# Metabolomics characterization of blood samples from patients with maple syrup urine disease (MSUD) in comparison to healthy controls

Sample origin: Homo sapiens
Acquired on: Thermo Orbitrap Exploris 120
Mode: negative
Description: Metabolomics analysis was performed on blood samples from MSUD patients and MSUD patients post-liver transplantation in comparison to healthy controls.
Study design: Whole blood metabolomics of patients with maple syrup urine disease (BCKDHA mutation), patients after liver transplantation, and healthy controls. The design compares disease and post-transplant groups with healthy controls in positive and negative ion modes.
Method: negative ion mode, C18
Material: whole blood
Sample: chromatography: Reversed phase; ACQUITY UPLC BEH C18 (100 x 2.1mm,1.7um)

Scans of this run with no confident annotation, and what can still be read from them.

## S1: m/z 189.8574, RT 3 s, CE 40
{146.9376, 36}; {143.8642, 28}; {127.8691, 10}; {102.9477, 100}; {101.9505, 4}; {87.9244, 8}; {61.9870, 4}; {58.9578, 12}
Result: Reads as inorganic or metal-containing ion. (p = 0.80)

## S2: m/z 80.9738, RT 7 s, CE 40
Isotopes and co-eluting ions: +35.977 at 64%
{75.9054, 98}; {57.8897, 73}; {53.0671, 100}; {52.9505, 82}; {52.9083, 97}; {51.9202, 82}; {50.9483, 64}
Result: Reads as inorganic or metal-containing ion. (p = 0.65)

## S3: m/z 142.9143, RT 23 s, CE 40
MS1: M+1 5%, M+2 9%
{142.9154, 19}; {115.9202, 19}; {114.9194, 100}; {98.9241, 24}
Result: Reads as inorganic or metal-containing ion. (p = 0.80)

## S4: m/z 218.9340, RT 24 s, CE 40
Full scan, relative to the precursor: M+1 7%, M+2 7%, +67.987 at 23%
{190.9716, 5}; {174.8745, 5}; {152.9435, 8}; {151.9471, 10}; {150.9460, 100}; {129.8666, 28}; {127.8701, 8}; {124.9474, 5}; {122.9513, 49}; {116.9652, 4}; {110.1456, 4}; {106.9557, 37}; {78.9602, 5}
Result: Reads as inorganic or metal-containing ion. (p = 0.80)

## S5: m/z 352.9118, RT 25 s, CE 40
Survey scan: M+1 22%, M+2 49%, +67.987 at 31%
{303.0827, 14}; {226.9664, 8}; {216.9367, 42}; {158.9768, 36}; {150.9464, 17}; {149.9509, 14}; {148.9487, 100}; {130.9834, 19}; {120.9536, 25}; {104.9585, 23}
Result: Reads as inorganic or metal-containing ion. (p = 0.80)

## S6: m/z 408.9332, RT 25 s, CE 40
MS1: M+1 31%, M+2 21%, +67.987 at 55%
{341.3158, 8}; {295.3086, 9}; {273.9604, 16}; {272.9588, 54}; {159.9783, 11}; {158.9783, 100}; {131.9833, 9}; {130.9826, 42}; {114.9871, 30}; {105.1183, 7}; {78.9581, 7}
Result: Reads as inorganic or metal-containing ion. (p = 0.80)

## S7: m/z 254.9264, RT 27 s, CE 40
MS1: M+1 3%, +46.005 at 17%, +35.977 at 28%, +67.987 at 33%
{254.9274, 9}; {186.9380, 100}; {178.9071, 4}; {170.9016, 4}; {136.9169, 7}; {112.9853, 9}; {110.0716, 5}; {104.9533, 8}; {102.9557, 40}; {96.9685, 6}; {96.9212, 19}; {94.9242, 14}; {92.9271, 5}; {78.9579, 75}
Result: Reads as inorganic or metal-containing ion. (p = 0.80)

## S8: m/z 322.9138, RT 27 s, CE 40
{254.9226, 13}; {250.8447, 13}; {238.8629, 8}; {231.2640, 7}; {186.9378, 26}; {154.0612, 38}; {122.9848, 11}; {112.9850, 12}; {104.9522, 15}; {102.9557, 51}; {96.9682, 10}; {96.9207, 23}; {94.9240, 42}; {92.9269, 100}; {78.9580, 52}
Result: Reads as inorganic or metal-containing ion. (p = 0.80) The spectrum may be mixed.

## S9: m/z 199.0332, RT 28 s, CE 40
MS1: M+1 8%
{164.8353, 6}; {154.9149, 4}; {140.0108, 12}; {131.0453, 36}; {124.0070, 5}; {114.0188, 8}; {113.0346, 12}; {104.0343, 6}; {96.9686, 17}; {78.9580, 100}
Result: No confident match or formula.

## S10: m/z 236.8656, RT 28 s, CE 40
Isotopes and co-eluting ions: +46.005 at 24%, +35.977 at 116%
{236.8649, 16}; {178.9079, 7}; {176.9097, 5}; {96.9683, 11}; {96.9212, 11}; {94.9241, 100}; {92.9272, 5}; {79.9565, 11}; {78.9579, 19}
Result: Reads as inorganic or metal-containing ion. (p = 0.80)

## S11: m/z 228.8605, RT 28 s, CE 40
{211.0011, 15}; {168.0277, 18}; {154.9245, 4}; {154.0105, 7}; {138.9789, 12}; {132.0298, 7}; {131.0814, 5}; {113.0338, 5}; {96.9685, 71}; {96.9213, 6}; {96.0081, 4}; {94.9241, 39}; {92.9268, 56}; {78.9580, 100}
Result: Reads as inorganic or metal-containing ion. (p = 0.65) The spectrum may be mixed.

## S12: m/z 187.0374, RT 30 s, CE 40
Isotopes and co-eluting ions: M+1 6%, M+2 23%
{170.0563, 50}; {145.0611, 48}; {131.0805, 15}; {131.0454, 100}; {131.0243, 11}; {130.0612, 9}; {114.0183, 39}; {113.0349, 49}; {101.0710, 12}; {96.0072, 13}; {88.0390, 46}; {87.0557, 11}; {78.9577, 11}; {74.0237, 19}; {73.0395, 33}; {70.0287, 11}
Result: No confident match or formula.

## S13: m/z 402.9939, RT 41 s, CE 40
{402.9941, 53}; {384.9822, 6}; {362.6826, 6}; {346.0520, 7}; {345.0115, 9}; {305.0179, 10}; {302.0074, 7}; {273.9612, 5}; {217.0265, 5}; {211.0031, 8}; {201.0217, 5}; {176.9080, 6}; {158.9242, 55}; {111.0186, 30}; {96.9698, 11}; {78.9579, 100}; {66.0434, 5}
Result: [M-H]- of C9H14N2O12P2, probably Uridine 5'-diphosphate, O=c1ccn(C2OC(COP(=O)(O)OP(=O)(O)O)C(O)C2O)c(=O)[nH]1. (p = 0.87).
Candidates for C9H14N2O12P2 [M-H]-, with the chance of each: 0.87 Uridine 5'-diphosphate, O=c1ccn(C2OC(COP(=O)(O)OP(=O)(O)O)C(O)C2O)c(=O)[nH]1 | 0.13 none of these
Assigned peaks: 78.9579 = O3P- metaphosphate | 96.9698 = H2O4P- dihydrogen phosphate | 111.0186 = C4H3N2O2- (*n1ccc(=O)[nH]c1=O) | 211.0031 = C4H9N2O4P2- | 217.0265 = C8H10O5P- | 384.9822 = C9H11N2O11P2- | 402.9941 = C9H13N2O12P2- precursor

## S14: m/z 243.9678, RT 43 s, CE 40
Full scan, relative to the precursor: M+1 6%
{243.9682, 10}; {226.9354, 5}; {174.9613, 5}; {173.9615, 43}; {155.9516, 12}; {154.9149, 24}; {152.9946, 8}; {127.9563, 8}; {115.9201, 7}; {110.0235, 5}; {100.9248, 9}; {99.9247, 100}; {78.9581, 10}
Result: Reads as inorganic or metal-containing ion. (p = 0.80)

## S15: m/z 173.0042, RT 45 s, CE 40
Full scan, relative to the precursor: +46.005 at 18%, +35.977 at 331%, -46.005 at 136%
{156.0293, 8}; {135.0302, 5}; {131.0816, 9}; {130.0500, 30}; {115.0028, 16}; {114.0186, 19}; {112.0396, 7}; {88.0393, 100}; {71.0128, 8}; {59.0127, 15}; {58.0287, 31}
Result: Unassigned.

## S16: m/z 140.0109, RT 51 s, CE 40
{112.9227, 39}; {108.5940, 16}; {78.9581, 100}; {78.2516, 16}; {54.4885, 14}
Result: Likely formula C2H8NO4P ([M-H]-, ion C2H7NO4P-). (p = 0.90).
Candidates for C2H8NO4P [M-H]-, with the chance of each: 0.31 Ethanolamine phosphate, NCCOP(=O)(O)O | 0.05 [methoxy(methyl)amino]phosphonic acid, CON(C)P(=O)(O)O | 0.64 none of these
Assigned peaks: 78.9581 = O3P-

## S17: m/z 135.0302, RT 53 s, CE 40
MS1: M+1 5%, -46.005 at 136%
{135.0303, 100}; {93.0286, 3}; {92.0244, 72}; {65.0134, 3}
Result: Losses from the precursor: HNCO to 92.0244.

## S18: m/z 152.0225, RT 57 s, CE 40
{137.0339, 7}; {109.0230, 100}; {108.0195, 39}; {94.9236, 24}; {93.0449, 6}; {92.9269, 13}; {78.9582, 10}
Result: Unassigned. The spectrum may be mixed.

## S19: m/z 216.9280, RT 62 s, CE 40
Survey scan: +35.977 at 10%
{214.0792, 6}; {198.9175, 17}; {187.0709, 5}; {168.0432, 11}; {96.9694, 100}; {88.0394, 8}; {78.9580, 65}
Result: Losses from the precursor: H2O to 198.9175.

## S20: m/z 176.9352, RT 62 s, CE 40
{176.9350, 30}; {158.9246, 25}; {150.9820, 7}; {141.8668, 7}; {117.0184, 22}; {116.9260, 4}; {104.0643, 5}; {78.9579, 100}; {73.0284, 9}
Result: Losses from the precursor: H2O to 158.9246, H3PO4 to 78.9579.

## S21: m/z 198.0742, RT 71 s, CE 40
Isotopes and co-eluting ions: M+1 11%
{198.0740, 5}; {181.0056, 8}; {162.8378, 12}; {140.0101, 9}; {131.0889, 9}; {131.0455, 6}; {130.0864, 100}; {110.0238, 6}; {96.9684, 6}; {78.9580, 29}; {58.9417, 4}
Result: Ion formula probably C7H13NNaO4-. Another ion of the same compound would help confirm this. (p = 0.70).
Assigned peaks: 110.0238 = C5H4NO2- | 130.0864 = C6H12NO2- | 198.0740 = C7H13NNaO4- precursor

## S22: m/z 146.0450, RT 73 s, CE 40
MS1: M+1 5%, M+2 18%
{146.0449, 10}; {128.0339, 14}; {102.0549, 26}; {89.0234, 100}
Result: Likely formula C5H9NO4 ([M-H]-, ion C5H8NO4-). (p = 0.90).
Candidates for C5H9NO4 [M-H]-, with the chance of each: 0.39 glutamic acid, NC(CCC(=O)O)C(=O)O | 0.61 none of these
Assigned peaks: 89.0234 = C3H5O3- | 102.0549 = C4H8NO2- | 128.0339 = C5H6NO3- | 146.0449 = C5H8NO4- precursor

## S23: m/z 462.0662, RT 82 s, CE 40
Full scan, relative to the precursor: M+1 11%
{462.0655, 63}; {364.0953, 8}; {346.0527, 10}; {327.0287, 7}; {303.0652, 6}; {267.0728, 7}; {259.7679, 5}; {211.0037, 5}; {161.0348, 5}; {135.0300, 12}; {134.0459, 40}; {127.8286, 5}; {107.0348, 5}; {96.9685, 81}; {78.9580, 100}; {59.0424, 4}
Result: [M-H]- of C14H18N5O11P, probably N(6)-(1,2-dicarboxyethyl)-AMP, O=C(O)CC(Nc1ncnc2c1ncn2C1OC(COP(=O)(O)O)C(O)C1O)C(=O)O. (p = 0.90).
Candidates for C14H18N5O11P [M-H]-, with the chance of each: 0.90 N(6)-(1,2-dicarboxyethyl)-AMP, O=C(O)CC(Nc1ncnc2c1ncn2C1OC(COP(=O)(O)O)C(O)C1O)C(=O)O | 0.10 none of these
Assigned peaks: 78.9580 = O3P- metaphosphate | 96.9685 = H2O4P- dihydrogen phosphate | 134.0459 = C5H4N5- deprotonated adenine | 135.0300 = C5H3N4O- | 161.0348 = C8H5N2O2- | 462.0655 = C14H17N5O11P- precursor

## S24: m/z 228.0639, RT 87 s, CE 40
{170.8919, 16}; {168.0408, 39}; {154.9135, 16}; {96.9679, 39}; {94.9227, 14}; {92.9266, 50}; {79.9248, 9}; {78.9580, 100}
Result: Ion formula probably C6H15NO6P-. Another ion of the same compound would help confirm this. (p = 0.71).
Assigned peaks: 78.9580 = O3P- | 96.9679 = H2O4P-

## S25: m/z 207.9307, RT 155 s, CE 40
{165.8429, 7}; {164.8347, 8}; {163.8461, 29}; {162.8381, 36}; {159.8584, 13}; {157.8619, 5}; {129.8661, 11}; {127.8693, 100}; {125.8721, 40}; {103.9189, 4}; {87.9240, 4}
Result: Reads as inorganic or metal-containing ion. (p = 0.80) The spectrum may be mixed.
